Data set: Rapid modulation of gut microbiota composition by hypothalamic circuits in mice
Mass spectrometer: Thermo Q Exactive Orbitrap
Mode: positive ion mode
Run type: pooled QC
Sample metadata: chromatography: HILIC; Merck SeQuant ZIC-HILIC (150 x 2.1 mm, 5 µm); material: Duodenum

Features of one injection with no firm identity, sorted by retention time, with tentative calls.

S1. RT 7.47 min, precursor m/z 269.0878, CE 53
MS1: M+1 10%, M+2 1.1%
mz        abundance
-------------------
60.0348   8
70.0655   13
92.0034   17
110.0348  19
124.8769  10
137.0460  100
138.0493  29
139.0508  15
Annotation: Likely formula C10H12N4O5 ([M+H]+, ion C10H13N4O5+). Estimated probability 0.89.
Candidates for C10H12N4O5 [M+H]+, with the chance of each: Inosine, O=c1nc[nH]c2c1ncn2C1OC(CO)C(O)C1O (0.49); Allopurinol riboside, OCC1OC(n2ncc3c(O)ncnc32)C(O)C1O (0.17); something else (0.34)
Fragment ions: 137.0460: C5H5N4O+; 110.0348: C4H4N3O+; 70.0655: C4H8N+

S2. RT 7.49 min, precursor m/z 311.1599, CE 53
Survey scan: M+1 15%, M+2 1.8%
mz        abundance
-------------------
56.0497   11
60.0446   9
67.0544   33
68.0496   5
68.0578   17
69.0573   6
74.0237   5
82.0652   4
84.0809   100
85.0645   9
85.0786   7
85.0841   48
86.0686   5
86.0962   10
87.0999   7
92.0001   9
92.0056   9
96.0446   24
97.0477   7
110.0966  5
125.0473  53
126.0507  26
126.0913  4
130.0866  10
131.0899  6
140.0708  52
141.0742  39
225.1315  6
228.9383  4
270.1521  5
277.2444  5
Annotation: Likely formula C15H22N2O5 ([M+H]+, ion C15H23N2O5+). Likely class: Carboxylic acids and derivatives. This scan alone may not settle the call. Estimated probability 0.85.
Fragment ions: 140.0708: C7H10NO2+; 130.0866: C6H12NO2+; 126.0913: C7H12NO+; 125.0473: C6H7NO2+•; 110.0966: C7H12N+; 96.0446: C5H6NO+; 86.0962: C5H12N+; 85.0645: C5H9O+; 84.0809: C5H10N+; 82.0652: C5H8N+; 74.0237: C2H4NO2+; 68.0496: C4H6N+; 67.0544: C5H7+; 60.0446: C2H6NO+; 56.0497: C3H6N+

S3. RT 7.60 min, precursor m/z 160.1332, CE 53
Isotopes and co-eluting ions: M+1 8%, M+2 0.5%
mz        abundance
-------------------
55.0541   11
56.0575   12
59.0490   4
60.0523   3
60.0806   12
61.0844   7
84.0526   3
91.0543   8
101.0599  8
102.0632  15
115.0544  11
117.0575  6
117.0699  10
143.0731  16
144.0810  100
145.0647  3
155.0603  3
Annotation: Ion formula probably C8H18NO2+. This scan alone may not settle the call. Some main peaks are unassigned, so the spectrum may be mixed.

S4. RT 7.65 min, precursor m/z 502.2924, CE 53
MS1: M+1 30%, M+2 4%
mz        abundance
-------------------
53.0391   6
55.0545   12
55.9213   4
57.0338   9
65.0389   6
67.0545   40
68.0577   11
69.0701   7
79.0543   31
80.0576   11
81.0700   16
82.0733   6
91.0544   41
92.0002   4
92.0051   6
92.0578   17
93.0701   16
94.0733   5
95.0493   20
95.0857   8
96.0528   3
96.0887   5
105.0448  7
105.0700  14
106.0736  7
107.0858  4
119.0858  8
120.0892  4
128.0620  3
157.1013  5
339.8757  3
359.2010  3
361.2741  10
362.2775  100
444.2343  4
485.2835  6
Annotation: Ion formula probably C25H45NO7P+. Estimated probability 0.74.
Fragment ions: 361.2741: C23H37O3+; 157.1013: C12H13+; 119.0858: C9H11+; 107.0858: C8H11+; 105.0700: C8H9+; 95.0857: C7H11+; 95.0493: C6H7O+; 93.0701: C7H9+; 91.0544: C7H7+; 81.0700: C6H9+; 79.0543: C6H7+; 69.0701: C5H9+; 67.0545: C5H7+; 65.0389: C5H5+; 57.0338: C3H5O+; 55.0545: C4H7+; 53.0391: C4H5+

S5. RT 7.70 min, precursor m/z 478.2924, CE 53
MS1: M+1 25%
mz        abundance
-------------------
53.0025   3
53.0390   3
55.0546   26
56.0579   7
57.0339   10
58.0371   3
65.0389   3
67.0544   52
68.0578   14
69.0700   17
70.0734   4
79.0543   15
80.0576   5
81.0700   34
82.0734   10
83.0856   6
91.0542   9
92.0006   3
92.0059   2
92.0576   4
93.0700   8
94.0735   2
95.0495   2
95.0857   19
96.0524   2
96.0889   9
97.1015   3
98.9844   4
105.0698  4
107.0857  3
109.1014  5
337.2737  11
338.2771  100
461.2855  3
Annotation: Composition C23H45NO7P+; not identified further. Estimated probability 0.98.
Fragment ions: 337.2737: C21H37O3+; 109.1014: C8H13+; 98.9844: H4O4P+; 95.0857: C7H11+; 93.0700: C7H9+; 91.0542: C7H7+; 83.0856: C6H11+; 81.0700: C6H9+; 79.0543: C6H7+; 69.0700: C5H9+; 67.0544: C5H7+; 57.0339: C3H5O+; 55.0546: C4H7+

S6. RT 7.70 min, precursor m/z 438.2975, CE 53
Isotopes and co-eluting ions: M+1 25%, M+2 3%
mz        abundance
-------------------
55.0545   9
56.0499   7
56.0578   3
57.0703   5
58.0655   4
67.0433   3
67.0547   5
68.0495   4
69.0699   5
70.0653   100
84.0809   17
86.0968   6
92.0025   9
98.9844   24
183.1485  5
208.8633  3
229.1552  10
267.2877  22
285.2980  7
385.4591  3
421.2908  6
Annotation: Tentatively the lipid LPE O-16:1 (C21H44NO6P, [M+H]+). This scan alone may not settle the call. Estimated probability 0.74.
Fragment ions: 98.9844: H4O4P+; 86.0968: C5H12N+; 84.0809: C5H10N+; 70.0653: C4H8N+; 69.0699: C5H9+; 67.0547: C5H7+; 58.0655: C3H8N+; 57.0703: C4H9+; 56.0499: C3H6N+; 55.0545: C4H7+

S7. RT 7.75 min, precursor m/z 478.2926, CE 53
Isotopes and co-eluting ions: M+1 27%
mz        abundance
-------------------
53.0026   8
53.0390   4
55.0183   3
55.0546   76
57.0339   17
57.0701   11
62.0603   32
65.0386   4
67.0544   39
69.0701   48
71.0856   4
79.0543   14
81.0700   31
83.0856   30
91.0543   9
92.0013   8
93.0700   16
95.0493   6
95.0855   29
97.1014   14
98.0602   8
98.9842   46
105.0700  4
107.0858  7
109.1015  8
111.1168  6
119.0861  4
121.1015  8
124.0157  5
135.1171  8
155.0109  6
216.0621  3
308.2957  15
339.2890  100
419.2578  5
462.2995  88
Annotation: Likely the lipid LPE 18:2 (C23H44NO7P, [M+H]+). Estimated probability 0.85.
Fragment ions: 339.2890: C21H39O3+; 308.2957: C20H38NO+; 155.0109: C3H8O5P+; 135.1171: C10H15+; 124.0157: C2H7NO3P+; 121.1015: C9H13+; 111.1168: C8H15+; 109.1015: C8H13+; 107.0858: C8H11+; 98.9842: H4O4P+; 98.0602: C5H8NO+; 97.1014: C7H13+; 95.0855: C7H11+; 95.0493: C6H7O+; 93.0700: C7H9+; 91.0543: C7H7+; 83.0856: C6H11+; 81.0700: C6H9+; 79.0543: C6H7+; 71.0856: C5H11+; 69.0701: C5H9+; 67.0544: C5H7+; 65.0386: C5H5+; 62.0603: C2H8NO+; 57.0701: C4H9+; 57.0339: C3H5O+; 55.0546: C4H7+; 53.0390: C4H5+; 53.0026: C3HO+

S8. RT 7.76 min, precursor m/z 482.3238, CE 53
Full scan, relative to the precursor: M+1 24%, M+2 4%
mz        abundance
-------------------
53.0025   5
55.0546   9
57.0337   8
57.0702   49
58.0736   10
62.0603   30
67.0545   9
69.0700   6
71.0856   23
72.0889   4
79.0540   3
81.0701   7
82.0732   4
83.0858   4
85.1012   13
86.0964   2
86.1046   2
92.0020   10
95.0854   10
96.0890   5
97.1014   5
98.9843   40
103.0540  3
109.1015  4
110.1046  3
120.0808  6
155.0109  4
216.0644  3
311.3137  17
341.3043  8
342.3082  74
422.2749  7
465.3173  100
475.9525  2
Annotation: Composition C23H49NO7P+; not identified further.

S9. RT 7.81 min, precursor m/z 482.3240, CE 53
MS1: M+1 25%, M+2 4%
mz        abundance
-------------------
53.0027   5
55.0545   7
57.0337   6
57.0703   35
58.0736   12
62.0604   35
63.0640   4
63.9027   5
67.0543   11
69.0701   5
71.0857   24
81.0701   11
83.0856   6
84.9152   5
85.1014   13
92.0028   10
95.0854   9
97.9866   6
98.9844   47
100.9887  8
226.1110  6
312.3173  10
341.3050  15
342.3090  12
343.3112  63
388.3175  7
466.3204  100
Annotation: Composition C23H49NO7P+; not identified further. Likely class: Glycerophospholipids. Estimated probability 0.96.
Fragment ions: 341.3050: C21H41O3+; 98.9844: H4O4P+; 97.9866: C3NO3+; 95.0854: C7H11+; 85.1014: C6H13+; 83.0856: C6H11+; 81.0701: C6H9+; 71.0857: C5H11+; 69.0701: C5H9+; 67.0543: C5H7+; 62.0604: C2H8NO+; 57.0703: C4H9+; 57.0337: C3H5O+; 55.0545: C4H7+; 53.0027: C3HO+

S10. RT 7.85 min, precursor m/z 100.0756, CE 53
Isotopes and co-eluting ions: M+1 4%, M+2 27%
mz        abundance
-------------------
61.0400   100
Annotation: Ion formula probably C5H10NO+. This scan alone may not settle the call. Some main peaks are unassigned, so the spectrum may be mixed.

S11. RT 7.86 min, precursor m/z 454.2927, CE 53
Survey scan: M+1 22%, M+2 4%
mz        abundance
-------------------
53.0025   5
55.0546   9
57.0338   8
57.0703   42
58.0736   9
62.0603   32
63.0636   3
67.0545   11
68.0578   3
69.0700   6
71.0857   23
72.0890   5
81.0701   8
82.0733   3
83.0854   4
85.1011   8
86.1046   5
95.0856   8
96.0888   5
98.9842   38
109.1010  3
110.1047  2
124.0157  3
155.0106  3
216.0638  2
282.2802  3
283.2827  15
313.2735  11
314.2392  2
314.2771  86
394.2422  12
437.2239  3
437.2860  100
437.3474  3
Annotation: Composition C21H45NO7P+; not identified further.

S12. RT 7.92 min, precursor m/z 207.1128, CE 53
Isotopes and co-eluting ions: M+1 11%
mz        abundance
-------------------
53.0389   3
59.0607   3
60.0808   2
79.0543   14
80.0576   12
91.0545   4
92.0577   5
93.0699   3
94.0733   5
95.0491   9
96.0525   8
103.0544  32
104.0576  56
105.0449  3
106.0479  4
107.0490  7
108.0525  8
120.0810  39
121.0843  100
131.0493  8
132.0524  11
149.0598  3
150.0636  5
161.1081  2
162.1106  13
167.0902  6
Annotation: Composition C11H15N2O2+; not identified further. Likely class: Carboxylic acids and derivatives. Estimated probability 0.99.
Fragment ions: 131.0493: C9H7O+ (loss of C2H8N2O); 120.0810: C8H10N+ (loss of C3H5NO2); 107.0490: C7H7O+; 103.0544: C8H7+; 95.0491: C6H7O+; 91.0545: C7H7+; 79.0543: C6H7+

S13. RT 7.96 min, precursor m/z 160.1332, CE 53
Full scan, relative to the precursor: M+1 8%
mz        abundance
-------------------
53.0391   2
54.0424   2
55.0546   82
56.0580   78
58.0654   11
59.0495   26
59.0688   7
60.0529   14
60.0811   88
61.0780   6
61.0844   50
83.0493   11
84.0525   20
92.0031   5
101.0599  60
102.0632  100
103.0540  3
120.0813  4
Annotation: Composition C8H18NO2+; not identified further.

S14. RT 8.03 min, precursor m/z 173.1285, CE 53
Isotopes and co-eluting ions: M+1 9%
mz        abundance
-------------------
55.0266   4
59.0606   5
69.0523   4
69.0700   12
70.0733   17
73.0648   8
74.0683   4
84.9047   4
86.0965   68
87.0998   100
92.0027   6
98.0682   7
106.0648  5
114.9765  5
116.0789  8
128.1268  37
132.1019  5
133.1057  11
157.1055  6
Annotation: Likely formula C8H16N2O2 ([M+H]+, ion C8H17N2O2+). Some main peaks are unassigned, so the spectrum may be mixed.

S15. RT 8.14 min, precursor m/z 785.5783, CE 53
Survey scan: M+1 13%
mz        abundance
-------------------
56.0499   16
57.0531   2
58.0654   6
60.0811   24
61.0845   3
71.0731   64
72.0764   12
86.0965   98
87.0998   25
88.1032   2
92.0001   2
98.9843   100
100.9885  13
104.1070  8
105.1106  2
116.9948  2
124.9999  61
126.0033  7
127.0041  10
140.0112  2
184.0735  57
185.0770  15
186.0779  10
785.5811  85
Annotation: Small ions: 104.1070 C5H14NO+, 86.0965 C5H12N+, 60.0811 C3H10N+, 58.0654 C3H8N+, 56.0499 C3H6N+.

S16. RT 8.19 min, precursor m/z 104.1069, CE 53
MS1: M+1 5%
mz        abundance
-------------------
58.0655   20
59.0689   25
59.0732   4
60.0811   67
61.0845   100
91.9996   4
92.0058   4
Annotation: [M]+ of C5H14NO: Choline, C[N+](C)(C)CCO. Some main peaks are unassigned, so the spectrum may be mixed.
